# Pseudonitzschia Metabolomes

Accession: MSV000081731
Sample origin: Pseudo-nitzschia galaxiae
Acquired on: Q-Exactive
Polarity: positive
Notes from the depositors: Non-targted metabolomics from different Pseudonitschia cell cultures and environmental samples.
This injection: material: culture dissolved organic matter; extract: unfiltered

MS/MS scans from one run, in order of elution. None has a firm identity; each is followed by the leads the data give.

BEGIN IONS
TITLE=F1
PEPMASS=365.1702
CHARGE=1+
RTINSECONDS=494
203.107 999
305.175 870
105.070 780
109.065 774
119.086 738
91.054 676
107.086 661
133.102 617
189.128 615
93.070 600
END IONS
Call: [M+Na]+ of C14H31O7P; a weak lead is bis(2-butoxyethyl) 2-hydroxyethyl phosphate, CCCCOCCOP(=O)(OCCO)OCCOCCCC or something close to it. A better scan would help confirm this. (p = 0.50).
Fragment ions: 91.054 C7H7+ | 93.070 C7H9+ | 105.070 C8H9+ | 107.086 C8H11+ | 109.065 C7H9O+ | 119.086 C9H11+ | 133.102 C10H13+ | 189.128 C13H17O+ | 203.107 C13H15O2+
Possible structures for C14H31O7P [M+Na]+ (probability): bis(2-butoxyethyl) 2-hydroxyethyl phosphate, CCCCOCCOP(=O)(OCCO)OCCOCCCC: 32% | something else: 68%

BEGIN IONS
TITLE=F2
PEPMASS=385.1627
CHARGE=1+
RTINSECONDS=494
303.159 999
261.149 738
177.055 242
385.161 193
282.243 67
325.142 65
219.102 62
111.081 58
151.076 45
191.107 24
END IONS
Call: Ion C20H26NaO6+, likely [M+Na]+ of C20H26O6; structure open. (p = 0.77).
Fragment ions: 111.081 C7H11O+ | 151.076 C9H11O2+ | 177.055 C10H9O3+ | 219.102 C13H15O3+ | 261.149 C16H21O3+ | 303.159 C18H23O4+ (C2H3NaO2 lost) | 325.142 C18H22NaO4+ (C2H4O2 lost) | 385.161 precursor

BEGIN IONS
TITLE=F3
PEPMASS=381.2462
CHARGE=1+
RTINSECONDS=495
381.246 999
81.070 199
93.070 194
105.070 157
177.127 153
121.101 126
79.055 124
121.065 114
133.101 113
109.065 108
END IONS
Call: Small ions: 133.101 C10H13+, 121.101 C9H13+, 121.065 C8H9O+, 109.065 C7H9O+, 105.070 C8H9+, 93.070 C7H9+, 81.070 C6H9+, 79.055 C6H7+. Tentative formulas, best first: C22H37O3S+ (score 0.48, explains 96%). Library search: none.
